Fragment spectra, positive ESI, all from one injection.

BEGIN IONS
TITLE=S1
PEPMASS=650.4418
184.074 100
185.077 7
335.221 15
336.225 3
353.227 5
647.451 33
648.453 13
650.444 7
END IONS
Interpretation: Likely the lipid PC 25:1;O (C33H64NO9P, [M+H]+). Retention time: 8.1 min.
Fragment ions: 650.444 precursor; 353.227 C27H29+; 335.221 C20H31O4+; 184.074 C5H15NO4P+

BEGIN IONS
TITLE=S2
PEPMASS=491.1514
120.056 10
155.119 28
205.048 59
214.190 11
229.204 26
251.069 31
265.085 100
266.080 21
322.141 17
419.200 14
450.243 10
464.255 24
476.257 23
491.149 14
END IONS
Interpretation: Low-mass fragments fit 155.119 C8H15N2O+, 120.056 C6H6N3+. Retention time: 3.5 min.

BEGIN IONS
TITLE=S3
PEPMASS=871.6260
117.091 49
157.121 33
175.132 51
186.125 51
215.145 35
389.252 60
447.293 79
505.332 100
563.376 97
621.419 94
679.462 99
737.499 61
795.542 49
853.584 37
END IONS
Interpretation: Low-mass fragments fit 117.091 C6H13O2+. Retention time: 10.7 min.

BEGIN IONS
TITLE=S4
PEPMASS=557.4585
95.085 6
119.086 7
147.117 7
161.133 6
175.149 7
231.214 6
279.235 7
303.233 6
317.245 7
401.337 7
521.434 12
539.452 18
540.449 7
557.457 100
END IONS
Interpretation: Low-mass fragments fit 161.133 C12H17+, 147.117 C11H15+, 119.086 C9H11+. Retention time: 8.1 min.

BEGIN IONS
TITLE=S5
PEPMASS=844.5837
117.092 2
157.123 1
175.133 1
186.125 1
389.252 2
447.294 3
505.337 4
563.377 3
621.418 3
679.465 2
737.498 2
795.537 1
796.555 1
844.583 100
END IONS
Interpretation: Low-mass fragments fit 157.123 C9H17O2+, 117.092 C6H13O2+. Retention time: 10.5 min.

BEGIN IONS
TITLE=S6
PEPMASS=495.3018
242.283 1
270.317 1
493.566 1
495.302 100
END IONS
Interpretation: Composition C29H45NaO3P+; not identified further. This ion alone may not settle the call. Retention time: 9.8 min.

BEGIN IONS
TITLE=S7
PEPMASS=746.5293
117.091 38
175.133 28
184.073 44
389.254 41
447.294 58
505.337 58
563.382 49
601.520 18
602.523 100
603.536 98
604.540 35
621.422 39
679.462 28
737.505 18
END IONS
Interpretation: Low-mass fragments fit 117.091 C6H13O2+. Retention time: 9.9 min.

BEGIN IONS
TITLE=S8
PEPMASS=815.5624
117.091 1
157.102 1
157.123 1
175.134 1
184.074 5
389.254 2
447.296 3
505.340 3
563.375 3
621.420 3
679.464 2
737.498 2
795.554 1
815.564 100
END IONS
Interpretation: Losses from the precursor: HF to 795.554. Low-mass fragments fit 157.123 C9H17O2+, 117.091 C6H13O2+. Retention time: 10.3 min.

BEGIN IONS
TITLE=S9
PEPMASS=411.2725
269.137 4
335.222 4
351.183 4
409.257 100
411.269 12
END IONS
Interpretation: Formula candidates: C21H40NaO6+ (74% of fragment height). Retention time: 6.0 min.

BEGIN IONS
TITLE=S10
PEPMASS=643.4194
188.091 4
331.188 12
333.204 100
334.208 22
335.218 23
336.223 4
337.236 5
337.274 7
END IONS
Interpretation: Best ion formula, uncertain: C36H60NaO8+. This scan alone may not settle the call. Retention time: 6.6 min.
Fragment ions: 337.274 C21H37O3+; 335.218 C18H32NaO4+; 333.204 C18H30NaO4+; 331.188 C18H28NaO4+

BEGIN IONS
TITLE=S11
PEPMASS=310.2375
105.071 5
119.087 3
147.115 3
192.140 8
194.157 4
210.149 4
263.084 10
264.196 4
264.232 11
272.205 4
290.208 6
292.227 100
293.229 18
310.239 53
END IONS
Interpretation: Best ion formula, uncertain: C18H32NO3+. This spectrum alone may not be enough to confirm it. Retention time: 4.7 min.
Fragment ions: 310.239 precursor; 292.227 C18H30NO2+ loss of H2O; 264.232 C17H30NO+ loss of CH2O2; 210.149 C12H20NO2+ loss of C6H12O

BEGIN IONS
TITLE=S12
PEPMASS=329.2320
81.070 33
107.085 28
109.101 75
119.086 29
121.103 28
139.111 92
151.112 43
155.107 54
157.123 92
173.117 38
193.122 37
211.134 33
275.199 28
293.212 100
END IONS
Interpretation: Ion C18H33O5+, likely [M+H]+ of C18H32O5; structure open. Retention time: 5.5 min.
Fragment ions: 293.212 C18H29O3+ loss of 2 H2O; 211.134 C12H19O3+ loss of C6H14O2; 173.117 C9H17O3+ loss of C9H16O2; 157.123 C9H17O2+ loss of C9H16O3; 155.107 C9H15O2+ loss of C9H18O3; 151.112 C10H15O+ loss of C8H18O4; 119.086 C9H11+; 109.101 C8H13+; 107.085 C8H11+; 81.070 C6H9+

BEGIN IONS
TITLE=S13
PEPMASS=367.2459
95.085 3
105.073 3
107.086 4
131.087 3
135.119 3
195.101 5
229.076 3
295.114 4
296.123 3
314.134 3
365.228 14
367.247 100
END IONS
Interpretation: Low-mass fragments fit 131.087 C10H11+, 107.086 C8H11+. Retention time: 5.7 min.

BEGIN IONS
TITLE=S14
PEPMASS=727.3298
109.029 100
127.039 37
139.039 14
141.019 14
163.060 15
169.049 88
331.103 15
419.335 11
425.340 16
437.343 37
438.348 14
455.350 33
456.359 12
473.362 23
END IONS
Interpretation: Low-mass fragments fit 139.039 C7H7O3+, 127.039 C6H7O3+, 109.029 C6H5O2+. Retention time: 5.1 min.

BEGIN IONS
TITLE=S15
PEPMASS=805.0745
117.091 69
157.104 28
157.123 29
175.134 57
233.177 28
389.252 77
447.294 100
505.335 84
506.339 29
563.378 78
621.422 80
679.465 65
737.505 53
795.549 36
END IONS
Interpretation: Low-mass fragments fit 157.123 C9H17O2+. Retention time: 10.3 min.

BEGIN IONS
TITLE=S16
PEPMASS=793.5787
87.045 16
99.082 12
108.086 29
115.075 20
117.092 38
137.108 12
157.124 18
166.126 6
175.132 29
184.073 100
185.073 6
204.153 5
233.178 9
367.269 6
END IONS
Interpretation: Low-mass fragments fit 137.108 C8H13N2+, 117.092 C6H13O2+. Retention time: 10.3 min.

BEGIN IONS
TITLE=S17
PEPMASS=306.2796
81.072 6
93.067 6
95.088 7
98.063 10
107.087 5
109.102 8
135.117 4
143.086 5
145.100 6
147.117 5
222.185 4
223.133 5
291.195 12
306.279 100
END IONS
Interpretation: Best ion formula, uncertain: C20H36NO+. Retention time: 6.5 min.

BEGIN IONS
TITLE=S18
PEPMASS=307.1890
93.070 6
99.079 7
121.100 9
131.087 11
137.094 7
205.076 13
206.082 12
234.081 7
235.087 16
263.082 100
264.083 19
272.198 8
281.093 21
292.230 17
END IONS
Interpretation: Low-mass fragments fit 93.070 C7H9+. Retention time: 4.6 min.

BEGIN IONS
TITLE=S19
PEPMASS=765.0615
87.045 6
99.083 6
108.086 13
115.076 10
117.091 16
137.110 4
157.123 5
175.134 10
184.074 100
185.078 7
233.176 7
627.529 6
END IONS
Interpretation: Low-mass fragments fit 115.076 C6H11O2+, 87.045 C4H7O2+. Retention time: 10.1 min.

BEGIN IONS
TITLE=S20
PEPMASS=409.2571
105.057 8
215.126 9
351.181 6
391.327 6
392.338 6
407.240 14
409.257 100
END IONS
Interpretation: Best ion formula, uncertain: C21H38NaO6+. This scan alone may not settle the call. Retention time: 5.7 min.

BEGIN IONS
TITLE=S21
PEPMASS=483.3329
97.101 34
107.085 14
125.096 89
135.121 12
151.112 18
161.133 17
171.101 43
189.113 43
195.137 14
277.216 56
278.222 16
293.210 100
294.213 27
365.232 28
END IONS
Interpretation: Low-mass fragments fit 161.133 C12H17+, 151.112 C10H15O+, 125.096 C8H13O+, 97.101 C7H13+. Retention time: 6.3 min.

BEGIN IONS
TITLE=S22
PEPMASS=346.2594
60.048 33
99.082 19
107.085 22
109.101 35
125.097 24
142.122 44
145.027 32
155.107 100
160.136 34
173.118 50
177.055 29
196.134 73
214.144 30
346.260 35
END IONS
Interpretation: Ion C18H36NO5+, likely [M+H]+ of C18H35NO5; structure open. Retention time: 4.6 min.
Fragment ions: 346.260 precursor; 214.144 C11H20NO3+ loss of C7H16O2; 173.118 C9H17O3+ loss of C9H19NO2; 155.107 C9H15O2+ loss of C9H21NO3; 142.122 C8H16NO+; 109.101 C8H13+; 107.085 C8H11+

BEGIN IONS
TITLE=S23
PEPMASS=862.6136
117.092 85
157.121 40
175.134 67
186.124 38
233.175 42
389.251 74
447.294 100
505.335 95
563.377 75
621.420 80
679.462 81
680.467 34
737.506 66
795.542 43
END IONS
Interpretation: Low-mass fragments fit 117.092 C6H13O2+. Retention time: 10.7 min.

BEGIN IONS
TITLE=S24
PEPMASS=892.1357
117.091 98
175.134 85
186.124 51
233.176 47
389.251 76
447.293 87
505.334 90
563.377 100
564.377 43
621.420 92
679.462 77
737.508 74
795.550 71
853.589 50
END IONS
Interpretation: Not annotated. Retention time: 10.8 min.

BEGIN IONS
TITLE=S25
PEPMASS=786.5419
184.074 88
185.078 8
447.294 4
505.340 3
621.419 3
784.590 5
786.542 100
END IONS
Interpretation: Best ion formula, uncertain: C44H78NNaO7P+. This ion alone may not settle the call. Retention time: 10.1 min.

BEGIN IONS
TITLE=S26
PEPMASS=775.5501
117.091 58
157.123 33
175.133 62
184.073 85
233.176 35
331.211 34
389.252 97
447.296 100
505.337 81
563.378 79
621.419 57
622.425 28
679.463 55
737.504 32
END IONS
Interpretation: Low-mass fragments fit 157.123 C9H17O2+, 117.091 C6H13O2+. Retention time: 10.1 min.

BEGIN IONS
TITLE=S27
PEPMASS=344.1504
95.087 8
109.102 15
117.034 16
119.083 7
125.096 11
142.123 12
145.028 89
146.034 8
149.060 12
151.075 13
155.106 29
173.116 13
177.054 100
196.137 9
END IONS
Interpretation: Likely n-feruloyl-3-methoxytyramine, COc1cc(C=CC(=O)NCCc2ccc(O)c(OC)c2)ccc1O (C19H21NO5, [M+H]+). Retention time: 4.5 min.
Fragment ions: 177.054 C10H9O3+ feruloyl acylium; 151.075 C9H11O2+ loss of C10H11NO3; 149.060 C9H9O2+ loss of C10H13NO3; 145.028 C9H5O2+ loss of C10H17NO3; 142.123 C8H16NO+; 125.096 C8H13O+; 117.034 C8H5O+
Possible structures for C19H21NO5 [M+H]+ (probability): n-feruloyl-3-methoxytyramine, COc1cc(C=CC(=O)NCCc2ccc(O)c(OC)c2)ccc1O: 0.86; none of these: 0.14

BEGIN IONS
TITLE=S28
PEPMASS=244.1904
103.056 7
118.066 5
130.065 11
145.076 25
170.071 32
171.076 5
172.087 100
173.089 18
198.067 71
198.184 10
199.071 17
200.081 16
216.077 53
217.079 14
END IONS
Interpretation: Best ion formula, uncertain: C13H26NO3+. Some main peaks are unassigned, so the spectrum may be mixed. Retention time: 4.0 min.

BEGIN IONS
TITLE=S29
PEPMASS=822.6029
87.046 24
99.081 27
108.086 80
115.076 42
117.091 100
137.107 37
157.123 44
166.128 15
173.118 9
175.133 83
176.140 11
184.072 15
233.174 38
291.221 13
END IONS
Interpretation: Low-mass fragments fit 173.118 C9H17O3+, 157.123 C9H17O2+, 137.107 C8H13N2+, 115.076 C6H11O2+, 99.081 C6H11O+. Retention time: 10.5 min.

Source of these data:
Source given for the study: food metagenome
Instrument: maXis
Preparation in this study: Ethanol extraction of food samples; C18 reversed-phase UHPLC, Bruker maXis Impact QTOF, positive-mode data-dependent LC-MS/MS.
Extract: ethanol
Method: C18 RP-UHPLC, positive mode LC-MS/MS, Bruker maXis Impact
Study: GFOP - Food - Plate22 grain complex
